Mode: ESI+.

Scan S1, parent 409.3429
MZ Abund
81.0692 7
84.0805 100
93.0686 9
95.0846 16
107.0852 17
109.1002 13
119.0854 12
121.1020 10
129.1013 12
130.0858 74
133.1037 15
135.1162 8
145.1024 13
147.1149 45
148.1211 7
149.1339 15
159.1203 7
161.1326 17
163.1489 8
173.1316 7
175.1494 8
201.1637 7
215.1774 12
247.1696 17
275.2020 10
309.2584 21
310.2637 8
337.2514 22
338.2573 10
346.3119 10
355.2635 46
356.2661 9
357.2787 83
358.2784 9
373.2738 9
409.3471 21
Tentatively the lipid FA 18:2 amide of lysine (C24H44N2O3, [M+H]+). (p = 0.56). Retention 5.2 min.
Annotated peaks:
  346.3119 = C23H40NO+
  309.2584 = C23H33+
  201.1637 = C15H21+
  173.1316 = C13H17+
  163.1489 = C12H19+
  161.1326 = C12H17+
  135.1162 = C10H15+
  130.0858 = C6H12NO2+
  129.1013 = C6H13N2O+
  121.1020 = C9H13+
  119.0854 = C9H11+
  109.1002 = C8H13+
  107.0852 = C8H11+
  95.0846 = C7H11+
  84.0805 = C5H10N+
  81.0692 = C6H9+

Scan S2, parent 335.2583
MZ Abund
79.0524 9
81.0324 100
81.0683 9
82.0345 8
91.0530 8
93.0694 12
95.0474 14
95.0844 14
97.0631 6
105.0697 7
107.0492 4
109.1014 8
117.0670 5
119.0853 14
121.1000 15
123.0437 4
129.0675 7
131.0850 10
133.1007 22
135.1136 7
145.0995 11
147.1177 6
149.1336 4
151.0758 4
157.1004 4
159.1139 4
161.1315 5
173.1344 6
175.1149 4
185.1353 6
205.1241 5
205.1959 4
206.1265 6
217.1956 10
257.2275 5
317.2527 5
C21H35O3+; most likely C21H34O3 as [M+H]+. No structure assigned. (p = 0.70). Retention 5.3 min.
Annotated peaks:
  257.2275 = C19H29+
  217.1956 = C16H25+
  161.1315 = C12H17+
  157.1004 = C12H13+
  147.1177 = C11H15+
  133.1007 = C10H13+
  131.0850 = C10H11+
  121.1000 = C9H13+
  119.0853 = C9H11+
  109.1014 = C8H13+
  107.0492 = C7H7O+
  105.0697 = C8H9+
  95.0844 = C7H11+
  93.0694 = C7H9+
  81.0324 = C5H5O+

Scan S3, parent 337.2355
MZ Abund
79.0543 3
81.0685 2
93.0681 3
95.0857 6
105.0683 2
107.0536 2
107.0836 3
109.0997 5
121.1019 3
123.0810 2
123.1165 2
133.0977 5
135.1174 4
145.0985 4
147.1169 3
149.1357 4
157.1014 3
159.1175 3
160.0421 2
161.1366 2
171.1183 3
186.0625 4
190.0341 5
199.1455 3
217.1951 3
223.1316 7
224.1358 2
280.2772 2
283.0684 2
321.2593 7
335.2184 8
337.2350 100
Ion formula probably C18H34NaO4+. (p = 0.54). Retention 5.2 min.
Annotated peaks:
  337.2350 = C18H34NaO4+ (precursor)
  223.1316 = C11H20NaO3+
  217.1951 = C16H25+
  159.1175 = C12H15+
  157.1014 = C12H13+
  147.1169 = C11H15+
  135.1174 = C10H15+
  123.1165 = C9H15+
  123.0810 = C8H11O+
  121.1019 = C9H13+
  95.0857 = C7H11+
  79.0543 = C6H7+

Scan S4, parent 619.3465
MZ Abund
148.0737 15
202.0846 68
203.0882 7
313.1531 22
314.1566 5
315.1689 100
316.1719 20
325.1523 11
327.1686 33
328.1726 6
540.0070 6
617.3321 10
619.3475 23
Likely Stercobilinogen, CCC1C(=O)NC(Cc2[nH]c(Cc3[nH]c(CC4NC(=O)C(C)C4CC)c(C)c3CCC(=O)O)c(CCC(=O)O)c2C)C1C (C33H48N4O6, [M+Na]+). (p = 0.70). Retention 4.6 min.
Annotated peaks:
  619.3475 = C33H48N4NaO6+ (precursor)
  148.0737 = C7H11NNaO+
Structure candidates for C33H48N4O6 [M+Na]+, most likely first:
  0.70 Stercobilinogen, CCC1C(=O)NC(Cc2[nH]c(Cc3[nH]c(CC4NC(=O)C(C)C4CC)c(C)c3CCC(=O)O)c(CCC(=O)O)c2C)C1C
  0.30 something else

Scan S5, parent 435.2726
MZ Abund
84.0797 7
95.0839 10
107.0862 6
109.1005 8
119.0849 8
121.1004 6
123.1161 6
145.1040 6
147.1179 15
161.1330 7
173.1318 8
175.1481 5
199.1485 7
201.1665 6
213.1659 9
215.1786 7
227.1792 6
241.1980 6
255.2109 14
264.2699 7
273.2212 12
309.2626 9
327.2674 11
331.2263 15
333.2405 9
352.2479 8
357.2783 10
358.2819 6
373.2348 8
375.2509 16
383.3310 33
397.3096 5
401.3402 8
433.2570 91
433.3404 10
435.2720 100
Ion formula probably C25H39O6+. This scan alone may not settle the call. Retention 5.3 min.

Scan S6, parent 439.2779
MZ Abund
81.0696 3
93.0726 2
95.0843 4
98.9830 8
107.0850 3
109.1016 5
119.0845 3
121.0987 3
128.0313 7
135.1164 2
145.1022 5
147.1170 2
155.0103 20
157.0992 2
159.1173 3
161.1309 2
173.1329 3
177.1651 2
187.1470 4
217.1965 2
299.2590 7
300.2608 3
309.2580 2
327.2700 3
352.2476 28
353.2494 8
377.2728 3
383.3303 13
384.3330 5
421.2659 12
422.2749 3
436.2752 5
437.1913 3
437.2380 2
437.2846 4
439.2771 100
C21H40N2NaO6+; most likely C21H40N2O6 as [M+Na]+. No structure assigned. (p = 0.74). Retention 5.3 min.
Annotated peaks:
  439.2771 = C21H40N2NaO6+ (precursor)
  421.2659 = C21H38N2NaO5+
  299.2590 = C18H35O3+
  187.1470 = C14H19+
  173.1329 = C13H17+
  159.1173 = C12H15+
  147.1170 = C11H15+
  135.1164 = C10H15+
  128.0313 = C3H7NNaO3+
  119.0845 = C9H11+
  109.1016 = C8H13+
  107.0850 = C8H11+
  81.0696 = C6H9+

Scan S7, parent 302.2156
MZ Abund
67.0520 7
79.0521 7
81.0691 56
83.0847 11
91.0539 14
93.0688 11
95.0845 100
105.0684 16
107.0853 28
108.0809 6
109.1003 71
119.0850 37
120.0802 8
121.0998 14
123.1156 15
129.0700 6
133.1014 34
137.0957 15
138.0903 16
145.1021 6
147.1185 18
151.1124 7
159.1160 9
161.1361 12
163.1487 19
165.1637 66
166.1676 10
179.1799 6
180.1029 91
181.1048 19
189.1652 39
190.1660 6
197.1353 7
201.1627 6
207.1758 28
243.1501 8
Ion formula probably C16H32NO2S+. This scan alone may not settle the call. (p = 0.78). Retention 4.6 min.
Annotated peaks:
  201.1627 = C15H21+
  197.1353 = C12H21S+
  179.1799 = C13H23+
  165.1637 = C12H21+
  163.1487 = C12H19+
  161.1361 = C9H21S+
  159.1160 = C12H15+
  151.1124 = C10H15O+
  145.1021 = C11H13+
  138.0903 = C8H12NO+
  137.0957 = C9H13O+
  133.1014 = C10H13+
  129.0700 = C10H9+
  119.0850 = C9H11+
  109.1003 = C8H13+
  108.0809 = C7H10N+
  107.0853 = C8H11+
  95.0845 = C7H11+
  93.0688 = C7H9+
  91.0539 = C7H7+
  83.0847 = C6H11+
  81.0691 = C6H9+

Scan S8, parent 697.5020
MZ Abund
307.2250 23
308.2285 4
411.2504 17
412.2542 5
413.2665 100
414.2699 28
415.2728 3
Tentative formulas, best first: C38H69N2O9+, score 0.14. Retention 4.9 min.

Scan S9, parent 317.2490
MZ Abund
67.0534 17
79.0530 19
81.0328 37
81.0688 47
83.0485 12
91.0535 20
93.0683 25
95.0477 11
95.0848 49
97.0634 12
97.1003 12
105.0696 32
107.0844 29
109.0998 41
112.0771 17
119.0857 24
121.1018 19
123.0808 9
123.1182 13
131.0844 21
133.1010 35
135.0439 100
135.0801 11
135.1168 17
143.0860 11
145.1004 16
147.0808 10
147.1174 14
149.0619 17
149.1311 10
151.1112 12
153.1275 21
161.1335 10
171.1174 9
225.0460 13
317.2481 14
The ion is C21H33O2+. This scan alone may not settle the call. (p = 0.95). Retention 5.3 min.
Annotated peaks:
  317.2481 = C21H33O2+ (precursor)
  171.1174 = C13H15+
  153.1275 = C10H17O+
  151.1112 = C10H15O+
  147.1174 = C11H15+
  147.0808 = C10H11O+
  145.1004 = C11H13+
  143.0860 = C11H11+
  135.1168 = C10H15+
  135.0801 = C9H11O+
  135.0439 = C8H7O2+
  133.1010 = C10H13+
  131.0844 = C10H11+
  123.0808 = C8H11O+
  121.1018 = C9H13+
  119.0857 = C9H11+
  107.0844 = C8H11+
  105.0696 = C8H9+
  97.1003 = C7H13+
  95.0848 = C7H11+
  91.0535 = C7H7+
  83.0485 = C5H7O+
  81.0688 = C6H9+
  81.0328 = C5H5O+
  67.0534 = C5H7+
Structure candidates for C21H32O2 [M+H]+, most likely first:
  0.10 CCCCCC(=O)C=CC=CCCCCCCCc1ccco1 (in silico)
  0.90 something else

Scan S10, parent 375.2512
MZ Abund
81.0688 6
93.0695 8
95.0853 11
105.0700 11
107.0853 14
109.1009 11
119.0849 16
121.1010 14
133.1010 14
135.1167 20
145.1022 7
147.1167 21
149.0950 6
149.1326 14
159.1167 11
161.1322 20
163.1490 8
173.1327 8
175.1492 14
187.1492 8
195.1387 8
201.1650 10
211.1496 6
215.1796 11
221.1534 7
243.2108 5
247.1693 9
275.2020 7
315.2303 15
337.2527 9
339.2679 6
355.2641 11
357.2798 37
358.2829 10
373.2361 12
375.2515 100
Ion formula probably C23H35O4+. (p = 0.78). Retention 5.3 min.
Annotated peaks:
  375.2515 = C23H35O4+ (precursor)
  315.2303 = C21H31O2+
  275.2020 = C18H27O2+
  247.1693 = C16H23O2+
  243.2108 = C18H27+
  221.1534 = C14H21O2+
  215.1796 = C16H23+
  195.1387 = C12H19O2+
  187.1492 = C14H19+
  173.1327 = C13H17+
  163.1490 = C12H19+
  161.1322 = C12H17+
  159.1167 = C12H15+
  149.1326 = C11H17+
  149.0950 = C10H13O+
  147.1167 = C11H15+
  135.1167 = C10H15+
  133.1010 = C10H13+
  121.1010 = C9H13+
  119.0849 = C9H11+
  109.1009 = C8H13+
  107.0853 = C8H11+
  105.0700 = C8H9+
  95.0853 = C7H11+
  93.0695 = C7H9+
  81.0688 = C6H9+

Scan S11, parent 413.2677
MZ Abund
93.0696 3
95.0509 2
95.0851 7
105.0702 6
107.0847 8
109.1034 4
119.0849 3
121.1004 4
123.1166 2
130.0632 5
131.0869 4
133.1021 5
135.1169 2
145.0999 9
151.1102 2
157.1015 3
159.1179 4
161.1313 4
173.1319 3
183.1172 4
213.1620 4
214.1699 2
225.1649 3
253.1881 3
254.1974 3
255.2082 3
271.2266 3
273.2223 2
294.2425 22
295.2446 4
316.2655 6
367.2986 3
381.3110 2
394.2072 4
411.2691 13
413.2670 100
Ion formula probably C24H38NaO4+. Retention 4.7 min.

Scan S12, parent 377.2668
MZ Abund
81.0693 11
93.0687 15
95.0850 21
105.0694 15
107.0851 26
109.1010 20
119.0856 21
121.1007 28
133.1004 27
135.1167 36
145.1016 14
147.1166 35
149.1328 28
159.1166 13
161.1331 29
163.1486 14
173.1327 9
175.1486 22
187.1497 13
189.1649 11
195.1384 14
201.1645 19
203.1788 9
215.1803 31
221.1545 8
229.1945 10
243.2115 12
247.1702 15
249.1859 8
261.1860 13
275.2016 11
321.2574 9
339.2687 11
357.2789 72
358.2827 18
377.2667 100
Ion formula probably C23H37O4+. (p = 0.79). Retention 5.1 min.
Annotated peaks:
  377.2667 = C23H37O4+ (precursor)
  275.2016 = C18H27O2+
  261.1860 = C17H25O2+
  249.1859 = C16H25O2+
  247.1702 = C16H23O2+
  243.2115 = C18H27+
  229.1945 = C17H25+
  221.1545 = C14H21O2+
  215.1803 = C16H23+
  203.1788 = C15H23+
  201.1645 = C15H21+
  195.1384 = C12H19O2+
  189.1649 = C14H21+
  175.1486 = C13H19+
  173.1327 = C13H17+
  163.1486 = C12H19+
  161.1331 = C12H17+
  159.1166 = C12H15+
  149.1328 = C11H17+
  147.1166 = C11H15+
  145.1016 = C11H13+
  135.1167 = C10H15+
  133.1004 = C10H13+
  121.1007 = C9H13+
  119.0856 = C9H11+
  109.1010 = C8H13+
  107.0851 = C8H11+
  105.0694 = C8H9+
  95.0850 = C7H11+
  93.0687 = C7H9+
  81.0693 = C6H9+

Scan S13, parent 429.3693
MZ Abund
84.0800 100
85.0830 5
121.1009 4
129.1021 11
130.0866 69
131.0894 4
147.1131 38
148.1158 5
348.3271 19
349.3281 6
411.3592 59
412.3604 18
[M+H]+ of C24H48N2O4; a weak lead is 6-amino-2-(12-hydroxyoctadecanoylamino)hexanoic acid, CCCCCCC(O)CCCCCCCCCCC(=O)NC(CCCCN)C(=O)O or something close to it. Likely class: Carboxylic acids and derivatives. (p = 0.52). Retention 4.8 min.
Annotated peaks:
  411.3592 = C24H47N2O3+
  348.3271 = C23H42NO+
  147.1131 = C6H15N2O2+
  130.0866 = C6H12NO2+
  129.1021 = C6H13N2O+
  84.0800 = C5H10N+
Structure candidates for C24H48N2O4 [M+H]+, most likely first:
  0.26 6-amino-2-(12-hydroxyoctadecanoylamino)hexanoic acid, CCCCCCC(O)CCCCCCCCCCC(=O)NC(CCCCN)C(=O)O
  0.03 CCCCCCC(O)CCCCCCCCCCC(=O)NCCCCC(N)C(=O)O (in silico)
  0.71 something else

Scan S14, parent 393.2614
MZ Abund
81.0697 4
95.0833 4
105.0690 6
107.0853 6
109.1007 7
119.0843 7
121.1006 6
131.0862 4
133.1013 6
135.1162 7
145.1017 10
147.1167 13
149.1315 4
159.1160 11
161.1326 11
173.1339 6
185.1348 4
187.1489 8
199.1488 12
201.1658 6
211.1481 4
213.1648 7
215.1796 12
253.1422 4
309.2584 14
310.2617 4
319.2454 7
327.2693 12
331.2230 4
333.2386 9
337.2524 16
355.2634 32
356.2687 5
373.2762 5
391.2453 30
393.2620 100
Ion formula probably C21H38NaO5+. (p = 0.50). Retention 4.8 min.
Annotated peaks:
  393.2620 = C21H38NaO5+ (precursor)
  333.2386 = C19H34NaO3+
  331.2230 = C19H32NaO3+
  215.1796 = C16H23+
  213.1648 = C16H21+
  211.1481 = C16H19+
  199.1488 = C15H19+
  187.1489 = C14H19+
  161.1326 = C12H17+
  159.1160 = C12H15+
  149.1315 = C11H17+
  147.1167 = C11H15+
  145.1017 = C11H13+
  135.1162 = C10H15+
  133.1013 = C10H13+
  131.0862 = C10H11+
  121.1006 = C9H13+
  109.1007 = C8H13+
  107.0853 = C8H11+
  105.0690 = C8H9+
  81.0697 = C6H9+

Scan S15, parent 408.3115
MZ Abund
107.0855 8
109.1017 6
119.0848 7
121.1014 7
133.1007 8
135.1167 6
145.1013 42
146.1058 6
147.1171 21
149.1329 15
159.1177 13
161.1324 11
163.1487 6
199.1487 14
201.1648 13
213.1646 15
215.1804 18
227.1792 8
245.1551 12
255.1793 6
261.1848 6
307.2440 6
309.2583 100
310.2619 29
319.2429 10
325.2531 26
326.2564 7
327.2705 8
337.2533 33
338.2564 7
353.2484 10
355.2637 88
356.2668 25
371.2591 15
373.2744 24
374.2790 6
[M+NH4]+ of C24H38O4; best candidate, uncertain: 12-Ketolithocholic acid, CC(CCC(=O)O)C1CCC2C3CCC4CC(O)CCC4(C)C3CC(=O)C12C. Likely class: Steroids and steroid derivatives. (p = 0.56). Retention 4.9 min.
Annotated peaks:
  373.2744 = C24H37O3+
  355.2637 = C24H35O2+
  337.2533 = C24H33O+
  325.2531 = C23H33O+
  319.2429 = C24H31+
  309.2583 = C23H33+
  261.1848 = C17H25O2+
  215.1804 = C16H23+
  213.1646 = C16H21+
  201.1648 = C15H21+
  199.1487 = C15H19+
  163.1487 = C12H19+
  161.1324 = C12H17+
  159.1177 = C12H15+
  149.1329 = C11H17+
  147.1171 = C11H15+
  145.1013 = C11H13+
  135.1167 = C10H15+
  133.1007 = C10H13+
  121.1014 = C9H13+
  119.0848 = C9H11+
  109.1017 = C8H13+
  107.0855 = C8H11+
Structure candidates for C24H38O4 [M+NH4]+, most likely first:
  0.56 12-Ketolithocholic acid, CC(CCC(=O)O)C1CCC2C3CCC4CC(O)CCC4(C)C3CC(=O)C12C
  0.07 7beta-Hydroxy-12-oxo-5beta-cholan-24-oic Acid, CC(CCC(=O)O)C1CCC2C3C(O)CC4CCCCC4(C)C3CC(=O)C12C
  0.06 3a,7k-chenodeoxy-cholic-acid, CC(CCC(=O)O)C1CCC2C3C(=O)CC4CC(O)CCC4(C)C3CCC12C
  0.31 something else

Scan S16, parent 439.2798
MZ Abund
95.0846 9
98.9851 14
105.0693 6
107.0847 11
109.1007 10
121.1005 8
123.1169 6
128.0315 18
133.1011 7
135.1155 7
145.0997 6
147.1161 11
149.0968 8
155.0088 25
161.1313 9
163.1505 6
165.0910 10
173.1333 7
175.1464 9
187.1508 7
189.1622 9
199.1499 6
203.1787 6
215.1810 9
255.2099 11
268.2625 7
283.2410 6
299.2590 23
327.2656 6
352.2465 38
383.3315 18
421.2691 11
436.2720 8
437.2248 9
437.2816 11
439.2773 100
Ion formula probably C21H40N2NaO6+. This scan alone may not settle the call. (p = 0.73). Retention 5.4 min.
Annotated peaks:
  439.2773 = C21H40N2NaO6+ (precursor)
  421.2691 = C21H38N2NaO5+
  327.2656 = C18H35N2O3+
  299.2590 = C18H35O3+
  268.2625 = C17H34NO+
  255.2099 = C19H27+
  203.1787 = C15H23+
  173.1333 = C13H17+
  165.0910 = C10H13O2+
  161.1313 = C12H17+
  155.0088 = C5H3N2O4+
  149.0968 = C10H13O+
  147.1161 = C11H15+
  133.1011 = C10H13+
  128.0315 = C3H7NNaO3+
  123.1169 = C9H15+
  121.1005 = C9H13+
  109.1007 = C8H13+
  107.0847 = C8H11+
  105.0693 = C8H9+
  95.0846 = C7H11+

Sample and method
Organism: Homo sapiens
MS platform: maXis
Sample metadata: method: positive polarity, maXis Q-TOF; material: homogenized human fecal material
Title: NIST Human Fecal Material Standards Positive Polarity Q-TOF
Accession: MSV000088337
